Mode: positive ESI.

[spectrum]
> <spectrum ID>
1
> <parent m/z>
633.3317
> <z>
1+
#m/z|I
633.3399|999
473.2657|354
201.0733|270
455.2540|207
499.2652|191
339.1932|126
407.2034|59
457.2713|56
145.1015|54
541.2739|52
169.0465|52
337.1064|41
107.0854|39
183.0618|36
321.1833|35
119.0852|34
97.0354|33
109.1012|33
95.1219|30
Low-mass fragments fit 145.1015 C11H13+, 119.0852 C9H11+, 109.1012 C8H13+, 107.0854 C8H11+. Observed at 4.7 min.

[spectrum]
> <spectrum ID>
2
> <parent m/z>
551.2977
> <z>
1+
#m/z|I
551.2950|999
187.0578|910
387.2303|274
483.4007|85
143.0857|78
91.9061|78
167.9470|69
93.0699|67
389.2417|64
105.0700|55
Low-mass fragments fit 143.0857 C11H11+, 105.0700 C8H9+, 93.0699 C7H9+. Observed at 4.7 min.

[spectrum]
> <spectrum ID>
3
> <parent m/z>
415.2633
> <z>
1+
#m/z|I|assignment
133.0651|999|C9H9O+
119.0856|650|C9H11+
109.0652|268|C7H9O+
415.2606|215|C29H35O2+ precursor
195.1170|200|C15H15+
107.0858|147|C8H11+
135.0807|131|C9H11O+
93.0701|121|C7H9+
95.0493|120|C6H7O+
357.2233|117|
157.1013|109|C12H13+
121.1012|104|C9H13+
95.0856|103|C7H11+
169.1016|97|C13H13+
113.0597|96|C6H9O2+
225.1274|96|C16H17O+ (C13H18O lost)
133.1013|90|C10H13+
145.1012|89|C11H13+
147.1168|89|C11H15+
90.9766|87|
185.1318|86|C14H17+
233.1334|86|C18H17+ (C11H18O2 lost)
Ion formula probably C29H35O2+. Observed at 4.7 min.

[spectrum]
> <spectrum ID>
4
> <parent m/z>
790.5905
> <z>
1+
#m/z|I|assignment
117.0910|999|C6H13O2+
175.1333|350|C9H19O3+
115.0755|158|C6H11O2+
233.1751|121|C12H25O4+
101.0964|57|C6H13O+
677.2548|56|
783.7620|54|
384.4179|53|
211.7536|52|
781.7048|52|
658.0186|51|
705.9050|51|
[M+NH4]+ of C39H80O14, probably CC(O)COC(C)COC(C)COC(C)COC(C)COC(C)COC(C)COC(C)COC(C)COC(C)COC(C)COC(C)COC(C)CO. Likely class: Organooxygen compounds. Observed at 4.7 min.
Structure candidates for C39H80O14 [M+NH4]+, most likely first: CC(O)COC(C)COC(C)COC(C)COC(C)COC(C)COC(C)COC(C)COC(C)COC(C)COC(C)COC(C)COC(C)CO: 74% | not listed: 26%

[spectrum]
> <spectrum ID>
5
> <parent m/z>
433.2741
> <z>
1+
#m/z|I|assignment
109.0650|999|C7H9O+
93.0700|496|C7H9+
147.1169|367|C11H15+
107.0856|360|C8H11+
145.1014|349|C11H13+
181.1016|347|C14H13+
195.1169|341|C15H15+
105.0700|334|C8H9+
109.1013|297|C8H13+
233.1330|288|C18H17+
157.1017|282|C12H13+
239.1427|280|C17H19O+ (C12H18O2 lost)
183.1171|272|C14H15+
119.0856|267|C9H11+
197.1324|254|C15H17+
223.1115|251|C16H15O+
135.0808|247|C9H11O+
135.1168|207|C10H15+
143.0859|201|C11H11+
171.1174|195|C13H15+
169.1011|194|C13H13+
221.1331|186|C17H17+
Ion formula probably C29H37O3+. Observed at 4.7 min.

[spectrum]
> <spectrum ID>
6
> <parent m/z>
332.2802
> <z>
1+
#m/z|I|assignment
149.0599|999|
314.2695|818|C18H36NO3+ (H2O lost)
92.0707|409|C3H10NO2+
296.2585|184|C18H34NO2+ (2 H2O lost)
332.2789|150|C18H38NO4+ precursor
105.0339|89|C7H5O+
102.0550|73|C4H8NO2+
314.3056|45|
296.2912|40|
91.9037|31|
104.9558|28|
81.0701|26|
C18H38NO4+; most likely C18H37NO4 as [M+H]+. No structure assigned. Observed at 4.7 min.

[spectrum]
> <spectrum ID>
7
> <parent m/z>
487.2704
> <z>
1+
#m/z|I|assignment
85.0286|999|C4H5O2+
101.0597|157|C5H9O2+
145.1006|145|C11H13+
157.1017|128|C12H13+
137.0598|121|C8H9O2+
83.0493|114|C5H7O+
159.1168|112|C12H15+
143.0853|111|C11H11+
81.0701|110|C6H9+
95.0493|105|C6H7O+
131.0856|102|C10H11+
87.0442|97|C4H7O2+
105.0699|90|C8H9+
147.0807|88|C10H11O+
119.0858|82|C9H11+
93.0701|79|C7H9+
135.0808|78|C9H11O+
95.0856|74|C7H11+
133.1013|72|C10H13+
107.0858|69|C8H11+
111.0446|68|C6H7O2+
169.1023|67|C13H13+
Ion formula probably C28H39O7+. Observed at 4.7 min.

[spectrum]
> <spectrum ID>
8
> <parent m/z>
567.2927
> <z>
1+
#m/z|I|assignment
567.2935|999|C31H44NaO8+ precursor
201.0736|688|C7H14NaO5+
407.2198|241|C24H32NaO4+ (C7H12O4 lost)
389.2098|214|C24H30NaO3+ (C7H14O5 lost)
391.2242|51|C24H32NaO3+ (C7H12O5 lost)
187.0573|49|C6H12NaO5+
137.0598|44|C8H9O2+
461.2148|38|C23H34NaO8+ (C8H10 lost)
91.9047|35|
157.1030|28|
143.0851|27|
169.1015|24|
308.1518|24|
514.0302|24|
195.1178|24|
105.0701|21|
111.8632|19|
[M+Na]+ of C31H44O8; probably Meproscillarin, COC1C(C)OC(OC2C=C3CCC4C(CCC5(C)C(c6ccc(=O)oc6)CCC45O)C3(C)CC2)C(O)C1O or a near isomer. Likely class: Steroids and steroid derivatives. Observed at 4.7 min.
Structure candidates for C31H44O8 [M+Na]+, most likely first: Meproscillarin, COC1C(C)OC(OC2C=C3CCC4C(CCC5(C)C(c6ccc(=O)oc6)CCC45O)C3(C)CC2)C(O)C1O: 75% | not listed: 25%

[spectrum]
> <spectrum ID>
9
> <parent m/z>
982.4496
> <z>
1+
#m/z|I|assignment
155.0704|999|C8H11O3+
241.1074|160|C12H17O5+
259.1177|145|C12H19O6+
345.1554|108|C16H25O8+
87.0443|103|C4H7O2+
173.0809|89|C8H13O4+
431.1924|44|C20H31O10+
327.1453|41|C16H23O7+
91.9037|31|
191.0912|30|
517.2295|19|
277.1294|19|
815.9154|17|
251.9029|15|
688.4449|15|
241.0676|15|
105.0549|14|
148.1732|13|
363.1633|13|
523.6724|12|
159.9075|12|
123.8723|11|
C44H72NO23+; most likely C44H68O23 as [M+NH4]+. No structure assigned. Observed at 4.8 min.
Structure candidates for C44H68O23 [M+NH4]+, most likely first: CC(O)CC(=O)OC(C)CC(=O)OC(C)CC(=O)OC(C)CC(=O)OC(C)CC(=O)OC(C)CC(=O)OC(C)CC(=O)OC(C)CC(=O)OC(C)CC(=O)OC(C)CC(=O)OC(C)CC(=O)O (in silico): 20% | not listed: 80%

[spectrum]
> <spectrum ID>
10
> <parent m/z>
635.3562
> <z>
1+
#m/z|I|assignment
201.0733|999|C7H14NaO5+
635.3548|959|C36H52NaO8+ precursor
457.2715|638|C29H38NaO3+ (C7H14O5 lost)
475.2832|151|
459.2880|104|
145.1015|74|C11H13+
365.2087|73|C22H30NaO3+
157.1001|71|
351.1941|58|C21H28NaO3+
93.0700|57|C7H9+
119.0859|56|C9H11+
105.0701|52|C8H9+
230.7979|45|
Ion formula probably C36H52NaO8+. Observed at 4.8 min.
Structure candidates for C36H52O8 [M+Na]+, most likely first: CC1=CCC2CC(CC3(O2)OC(C(C)=CC(C)C)C(C)CC3O)OC(=O)C2C=C(C)C(O)C3OCC(=CC=CC(C)C1)C23O: 17% | not listed: 83%

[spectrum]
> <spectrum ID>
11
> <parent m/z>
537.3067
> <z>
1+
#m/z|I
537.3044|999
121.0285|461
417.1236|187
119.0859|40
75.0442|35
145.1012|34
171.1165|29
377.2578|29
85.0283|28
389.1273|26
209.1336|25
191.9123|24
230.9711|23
Low-mass fragments fit 171.1165 C13H15+, 145.1012 C11H13+, 119.0859 C9H11+, 85.0283 C4H5O2+, 75.0442 C3H7O2+. Observed at 4.8 min.

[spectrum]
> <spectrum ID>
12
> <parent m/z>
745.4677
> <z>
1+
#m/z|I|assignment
75.0444|999|C3H7O2+
221.1534|408|C14H21O2+
165.0913|255|C10H13O2+
653.4081|210|
745.4641|149|C46H65O8+ precursor
145.1015|147|C11H13+
171.1167|140|C13H15+
85.0285|137|C4H5O2+
105.0698|134|C8H9+
157.1014|132|C12H13+
159.1169|104|C12H15+
133.1013|101|C10H13+
81.0702|101|C6H9+
119.0857|101|C9H11+
111.0440|91|C6H7O2+
143.0858|88|C11H11+
93.0699|86|C7H9+
107.0853|82|C8H11+
209.1328|80|C16H17+
147.0807|79|C10H11O+
169.1017|74|C13H13+
223.1485|73|C17H19+
Ion formula probably C46H65O8+. Observed at 4.9 min.

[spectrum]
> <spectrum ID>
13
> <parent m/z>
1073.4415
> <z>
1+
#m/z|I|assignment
281.1002|999|C12H18NaO6+
195.0629|518|C8H12NaO4+
367.1373|468|C16H24NaO8+
453.1724|332|C20H30NaO10+
1073.4374|300|C48H74NaO25+ precursor
539.2077|143|
299.1097|97|C12H20NaO7+
213.0739|91|C8H14NaO5+
883.3693|78|C35H63O25+ (C13H11Na lost)
306.3724|67|
880.3815|62|
339.7336|61|
725.7986|58|
609.7886|58|
336.1518|57|
627.4774|57|
249.0662|56|
299.1841|55|C14H28NaO5+
515.6798|52|
139.8152|47|
C48H74NaO25+; most likely C48H74O25 as [M+Na]+. No structure assigned. This ion alone may not settle the call. Observed at 4.9 min.

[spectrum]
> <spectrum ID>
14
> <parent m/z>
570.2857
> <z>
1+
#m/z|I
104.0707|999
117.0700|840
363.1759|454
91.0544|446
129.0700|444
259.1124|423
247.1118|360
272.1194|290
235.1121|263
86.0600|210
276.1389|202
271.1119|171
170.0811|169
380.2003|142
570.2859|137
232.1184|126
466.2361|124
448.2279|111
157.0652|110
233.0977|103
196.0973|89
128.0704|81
Tentative formulas, best first: C35H40NO6+ (97% of fragment height). Assuming C35H40NO6+: fragments: 448.2279 C31H30NO2+, 380.2003 C27H26NO+, 363.1759 C27H23O+, 276.1389 C19H18NO+, 271.1119 C20H15O+, 259.1124 C19H15O+, 247.1118 C18H15O+, 235.1121 C17H15O+, 232.1184 C10H18NO5+, 196.0973 C10H14NO3+, 170.0811 C8H12NO3+, 157.0652 C11H9O+, 129.0700 C10H9+, 128.0704 C6H10NO2+, 117.0700 C9H9+, 104.0707 C4H10NO2+, 91.0544 C7H7+, 86.0600 C4H8NO+. Observed at 4.9 min.

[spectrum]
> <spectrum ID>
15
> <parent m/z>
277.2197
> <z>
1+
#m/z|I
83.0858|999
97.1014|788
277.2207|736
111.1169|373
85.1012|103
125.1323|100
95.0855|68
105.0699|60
Low-mass fragments fit 85.1012 C6H13+. Tentative formulas, best first: C15H33O2S+ (100% of fragment height). Observed at 5.0 min.

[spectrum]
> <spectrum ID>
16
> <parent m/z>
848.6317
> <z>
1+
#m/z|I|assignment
117.0911|999|C6H13O2+
175.1330|299|C9H19O3+
115.0755|265|C6H11O2+
233.1749|168|C12H25O4+
99.0806|148|C6H11O+
798.7770|72|
87.0441|66|C4H7O2+
[M+NH4]+ of C42H86O15, probably CC(O)COC(C)COC(C)COC(C)COC(C)COC(C)COC(C)COC(C)COC(C)COC(C)COC(C)COC(C)COC(C)COC(C)CO. Likely class: Organooxygen compounds. Observed at 5.0 min.
Structure candidates for C42H86O15 [M+NH4]+, most likely first: CC(O)COC(C)COC(C)COC(C)COC(C)COC(C)COC(C)COC(C)COC(C)COC(C)COC(C)COC(C)COC(C)COC(C)CO: 78% | not listed: 22%

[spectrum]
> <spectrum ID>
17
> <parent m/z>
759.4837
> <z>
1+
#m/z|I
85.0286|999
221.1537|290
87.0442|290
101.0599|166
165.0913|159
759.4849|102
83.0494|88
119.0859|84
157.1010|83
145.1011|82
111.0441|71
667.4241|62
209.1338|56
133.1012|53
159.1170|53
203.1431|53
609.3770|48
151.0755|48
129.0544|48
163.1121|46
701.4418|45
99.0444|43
Tentative formulas, best first: C47H67O8+ (93% of fragment height). Top candidate: [M+H]+ of C47H66O8. Assuming C47H67O8+: fragments: 701.4418 C44H61O7+, 609.3770 C37H53O7+, 221.1537 C14H21O2+, 203.1431 C14H19O+, 165.0913 C10H13O2+, 163.1121 C11H15O+, 159.1170 C12H15+, 157.1010 C12H13+, 151.0755 C9H11O2+, 145.1011 C11H13+, 133.1012 C10H13+, 129.0544 C6H9O3+, 119.0859 C9H11+, 111.0441 C6H7O2+, 101.0599 C5H9O2+, 99.0444 C5H7O2+, 87.0442 C4H7O2+, 85.0286 C4H5O2+, 83.0494 C5H7O+. Observed at 5.0 min.

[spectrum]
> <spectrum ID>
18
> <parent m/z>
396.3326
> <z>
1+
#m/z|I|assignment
89.0598|999|C4H9O2+
133.0860|547|C6H13O3+
379.3060|342|C20H43O6+ (NH3 lost)
85.1014|248|C6H13+
239.1493|228|C10H23O6+ (C10H23N lost)
177.1125|143|C8H17O4+
229.2160|84|
273.2420|40|
195.1231|38|
99.1170|37|
83.0857|34|
185.1907|33|
87.0444|29|
97.1013|29|
141.1635|28|
151.0973|27|
107.0705|25|
117.0910|22|
91.9057|20|
119.0861|18|
335.2774|18|
316.7272|17|
[M+NH4]+ of C20H42O6; a weak lead is 2-[2-[2-[2-(2-decoxyethoxy)ethoxy]ethoxy]ethoxy]ethanol, CCCCCCCCCCOCCOCCOCCOCCOCCO or something close to it. Likely class: Organooxygen compounds. Observed at 5.0 min.
Structure candidates for C20H42O6 [M+NH4]+, most likely first: 2-[2-[2-[2-(2-decoxyethoxy)ethoxy]ethoxy]ethoxy]ethanol, CCCCCCCCCCOCCOCCOCCOCCOCCO: 51% | CCCCC(C)CCCCOCCOCCOCCOCCOCCO: 6% | CCCCCCC(C)CCOCCOCCOCCOCCOCCO: 5% | CC(C)CCCCCCCOCCOCCOCCOCCOCCO: 4% | CCCCCC(C)CCCOCCOCCOCCOCCOCCO: 4% | not listed: 30%

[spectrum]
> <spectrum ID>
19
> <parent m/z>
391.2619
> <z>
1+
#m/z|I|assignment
149.0235|999|
105.0700|433|C8H9+
119.0855|383|C9H11+
145.1013|320|C11H13+
157.1012|220|C12H13+
93.0700|212|C7H9+
95.0493|208|C6H7O+
147.1169|207|C11H15+
81.0701|181|C6H9+
131.0857|161|C10H11+
171.1173|140|C13H15+
143.0858|138|C11H11+
209.1332|135|C16H17+ (C11H18O2 lost)
133.1011|126|C10H13+
107.0857|119|C8H11+
195.1167|113|C15H15+ (C12H20O2 lost)
169.1015|112|C13H13+
95.0857|108|C7H11+
91.0543|104|C7H7+
197.1322|95|C15H17+ (C12H18O2 lost)
183.1174|82|C14H15+
79.0545|80|C6H7+
Ion formula probably C27H35O2+. A better scan would help confirm this. Observed at 5.1 min.

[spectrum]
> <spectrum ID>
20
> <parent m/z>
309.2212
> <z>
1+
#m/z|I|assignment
121.1013|999|C9H13+ (C13H16O lost)
309.2213|957|C22H29O+ precursor
95.0856|595|C7H11+
93.0701|589|C7H9+
119.0856|570|C9H11+ (C13H18O lost)
107.0857|547|C8H11+
159.1171|539|C12H15+ (C10H14O lost)
105.0700|526|C8H9+
145.1013|520|C11H13+ (C11H16O lost)
157.1013|485|C12H13+ (C10H16O lost)
95.0493|439|C6H7O+
133.1012|413|C10H13+ (C12H16O lost)
109.1013|374|C8H13+
131.0854|322|C10H11+ (C12H18O lost)
173.1329|317|C13H17+ (C9H12O lost)
81.0701|304|C6H9+
171.1173|296|C13H15+ (C9H14O lost)
143.0856|285|C11H11+ (C11H18O lost)
291.2116|266|C22H27+ (H2O lost)
183.1167|212|C14H15+ (C8H14O lost)
169.1011|208|C13H13+ (C9H16O lost)
147.1170|205|C11H15+ (C11H14O lost)
Composition C22H29O+; not identified further. A better scan would help confirm this. Observed at 5.1 min.

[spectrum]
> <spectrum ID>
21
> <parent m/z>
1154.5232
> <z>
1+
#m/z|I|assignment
155.0704|999|C8H11O3+
241.1070|146|C12H17O5+
259.1188|120|C12H19O6+
345.1550|102|C16H25O8+
87.0441|82|C4H7O2+
173.0814|63|C8H13O4+
327.1443|51|C16H23O7+
431.1933|43|C20H31O10+
91.9077|33|
91.9017|32|
220.1463|17|
86.9646|15|
C52H84NO27+; most likely C52H80O27 as [M+NH4]+. No structure assigned. Likely class: Carboxylic acids and derivatives. Observed at 5.1 min.
Structure candidates for C52H80O27 [M+NH4]+, most likely first: CC(O)CC(=O)OC(C)CC(=O)OC(C)CC(=O)OC(C)CC(=O)OC(C)CC(=O)OC(C)CC(=O)OC(C)CC(=O)OC(C)CC(=O)OC(C)CC(=O)OC(C)CC(=O)OC(C)CC(=O)OC(C)CC(=O)OC(C)CC(=O)O (in silico): 19% | not listed: 81%

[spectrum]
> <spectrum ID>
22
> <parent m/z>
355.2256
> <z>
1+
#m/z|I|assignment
199.0731|999|C6H16O5P+ (C10H20O lost)
101.0963|365|C6H13O+
109.1012|328|C8H13+
107.0854|310|C8H11+
95.0491|296|C6H7O+
98.9843|282|H4O4P+
93.0699|273|C7H9+
95.0857|261|C7H11+
83.0858|251|C6H11+
159.1167|244|C12H15+ (C4H21O6P lost)
119.0858|234|C9H11+
255.1363|227|C10H24O5P+ (C6H12O lost)
81.0702|200|C6H9+
105.0698|199|C8H9+
133.1013|186|C10H13+
121.1014|173|C9H13+
355.2263|172|C16H36O6P+ precursor
143.0107|168|C2H8O5P+
145.1015|159|C11H13+
308.9005|152|
173.1328|141|C13H17+ (C3H19O6P lost)
147.1172|139|C11H15+
C16H36O6P+; most likely C16H35O6P as [M+H]+. No structure assigned. Likely class: Organic phosphoric acids and derivatives. A better scan would help confirm this. Observed at 5.1 min.
Structure candidates for C16H35O6P [M+H]+, most likely first: CCCCOCCOP(=O)(OCCCC)OCCOCCCC (in silico): 18% | not listed: 82%

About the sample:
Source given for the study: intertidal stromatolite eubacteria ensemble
Acquired on: Q Exactive
Preparation in this study: Stromatolite extracts and Combiflash C18 fractions analysed by LC-MS/MS on a Q Exactive.
Setting: intertidal pool
Title: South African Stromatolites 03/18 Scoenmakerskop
